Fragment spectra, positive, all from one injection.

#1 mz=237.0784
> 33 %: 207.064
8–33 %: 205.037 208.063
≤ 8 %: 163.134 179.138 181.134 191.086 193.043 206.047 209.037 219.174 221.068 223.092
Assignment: Likely siloxane background ion. A better scan would help confirm this. Estimated probability 0.93. Observed at 684 s.

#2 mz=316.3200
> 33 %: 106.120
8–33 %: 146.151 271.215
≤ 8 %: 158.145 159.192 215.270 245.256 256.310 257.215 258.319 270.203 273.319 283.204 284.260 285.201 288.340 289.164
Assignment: Ion formula probably C19H42NO2+. A better scan would help confirm this. Some main peaks are unassigned, so the spectrum may be mixed. Observed at 685 s.

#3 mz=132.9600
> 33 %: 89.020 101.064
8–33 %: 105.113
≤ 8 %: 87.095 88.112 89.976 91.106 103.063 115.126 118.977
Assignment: Likely inorganic or metal-containing ion. A better scan would help confirm this. Estimated probability 0.78. Observed at 685 s.

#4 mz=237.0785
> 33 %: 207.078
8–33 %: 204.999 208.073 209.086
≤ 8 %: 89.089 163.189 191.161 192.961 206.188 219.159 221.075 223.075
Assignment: Likely siloxane background ion. A better scan would help confirm this. Estimated probability 0.93. Observed at 685 s.

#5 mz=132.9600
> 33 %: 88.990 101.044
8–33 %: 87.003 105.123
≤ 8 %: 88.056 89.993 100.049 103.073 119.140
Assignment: Likely inorganic or metal-containing ion. A better scan would help confirm this. Estimated probability 0.78. Observed at 686 s.

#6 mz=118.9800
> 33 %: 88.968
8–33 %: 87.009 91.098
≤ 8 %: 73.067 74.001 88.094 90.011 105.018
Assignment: Likely inorganic or metal-containing ion. A better scan would help confirm this. Estimated probability 0.78. Observed at 686 s.

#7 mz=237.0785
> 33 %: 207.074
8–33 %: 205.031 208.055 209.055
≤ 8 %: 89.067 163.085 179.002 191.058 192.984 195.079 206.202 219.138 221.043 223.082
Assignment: Likely siloxane background ion. A better scan would help confirm this. Estimated probability 0.93. Observed at 686 s.

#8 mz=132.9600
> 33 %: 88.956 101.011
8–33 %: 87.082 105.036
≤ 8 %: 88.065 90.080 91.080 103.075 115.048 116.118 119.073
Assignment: Likely inorganic or metal-containing ion. A better scan would help confirm this. Estimated probability 0.78. Observed at 686 s.

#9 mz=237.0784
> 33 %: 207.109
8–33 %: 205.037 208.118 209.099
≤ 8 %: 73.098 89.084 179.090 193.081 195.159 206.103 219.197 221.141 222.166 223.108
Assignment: Likely siloxane background ion. A better scan would help confirm this. Estimated probability 0.93. Observed at 687 s.

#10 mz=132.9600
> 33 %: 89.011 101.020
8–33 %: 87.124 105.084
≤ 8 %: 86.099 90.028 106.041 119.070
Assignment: Likely inorganic or metal-containing ion. A better scan would help confirm this. Estimated probability 0.78. Observed at 687 s.

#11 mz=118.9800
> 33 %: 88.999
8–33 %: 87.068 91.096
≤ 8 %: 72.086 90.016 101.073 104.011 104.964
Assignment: Likely inorganic or metal-containing ion. A better scan would help confirm this. Estimated probability 0.78. Observed at 687 s.

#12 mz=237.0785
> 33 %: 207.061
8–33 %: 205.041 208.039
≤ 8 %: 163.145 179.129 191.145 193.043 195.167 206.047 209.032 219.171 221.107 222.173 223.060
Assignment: Likely siloxane background ion. A better scan would help confirm this. Estimated probability 0.93. Observed at 688 s.

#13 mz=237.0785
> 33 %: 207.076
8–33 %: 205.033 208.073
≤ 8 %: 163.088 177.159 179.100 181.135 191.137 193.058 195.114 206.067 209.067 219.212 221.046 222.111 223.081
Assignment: Likely siloxane background ion. A better scan would help confirm this. Estimated probability 0.93. Observed at 689 s.

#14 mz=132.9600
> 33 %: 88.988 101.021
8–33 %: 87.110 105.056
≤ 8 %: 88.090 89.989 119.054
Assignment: Likely inorganic or metal-containing ion. A better scan would help confirm this. Estimated probability 0.78. Observed at 689 s.

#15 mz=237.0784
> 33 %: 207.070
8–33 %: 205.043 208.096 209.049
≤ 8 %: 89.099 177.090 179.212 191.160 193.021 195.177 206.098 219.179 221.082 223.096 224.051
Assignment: Likely siloxane background ion. A better scan would help confirm this. Estimated probability 0.93. Observed at 690 s.

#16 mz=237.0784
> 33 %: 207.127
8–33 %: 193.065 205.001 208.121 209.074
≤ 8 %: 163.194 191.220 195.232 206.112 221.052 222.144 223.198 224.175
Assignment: Likely siloxane background ion. A better scan would help confirm this. Estimated probability 0.93. Observed at 691 s.

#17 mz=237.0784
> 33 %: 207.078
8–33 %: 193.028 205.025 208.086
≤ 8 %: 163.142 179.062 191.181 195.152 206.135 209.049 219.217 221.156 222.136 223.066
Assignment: Likely siloxane background ion. A better scan would help confirm this. Estimated probability 0.93. Observed at 692 s.

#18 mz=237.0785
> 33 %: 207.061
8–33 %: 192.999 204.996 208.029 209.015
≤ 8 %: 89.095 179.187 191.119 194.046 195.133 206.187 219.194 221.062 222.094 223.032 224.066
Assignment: Likely siloxane background ion. A better scan would help confirm this. Estimated probability 0.93. Observed at 693 s.

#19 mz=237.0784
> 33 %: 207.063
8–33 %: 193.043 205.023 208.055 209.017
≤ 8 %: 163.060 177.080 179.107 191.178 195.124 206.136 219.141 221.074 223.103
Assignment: Likely siloxane background ion. A better scan would help confirm this. Estimated probability 0.93. Observed at 694 s.

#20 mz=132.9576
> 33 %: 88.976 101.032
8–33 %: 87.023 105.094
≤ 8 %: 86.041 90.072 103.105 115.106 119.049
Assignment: Likely inorganic or metal-containing ion. A better scan would help confirm this. Estimated probability 0.72. Observed at 694 s.

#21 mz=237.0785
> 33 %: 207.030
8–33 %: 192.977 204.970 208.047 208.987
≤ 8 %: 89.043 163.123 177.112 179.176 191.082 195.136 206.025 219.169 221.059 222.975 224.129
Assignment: Likely siloxane background ion. A better scan would help confirm this. Estimated probability 0.93. Observed at 695 s.

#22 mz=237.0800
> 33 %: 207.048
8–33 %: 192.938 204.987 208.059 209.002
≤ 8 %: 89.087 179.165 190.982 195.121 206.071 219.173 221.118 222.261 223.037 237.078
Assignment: Likely siloxane background ion. A better scan would help confirm this. Estimated probability 0.89. Observed at 696 s.

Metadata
Organism: Homo sapiens
MS platform: LTQ Orbitrap Velos (Thermo Scientific)
Preparation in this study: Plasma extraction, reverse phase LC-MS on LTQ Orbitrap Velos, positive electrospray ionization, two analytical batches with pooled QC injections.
Material: maternal plasma
Study: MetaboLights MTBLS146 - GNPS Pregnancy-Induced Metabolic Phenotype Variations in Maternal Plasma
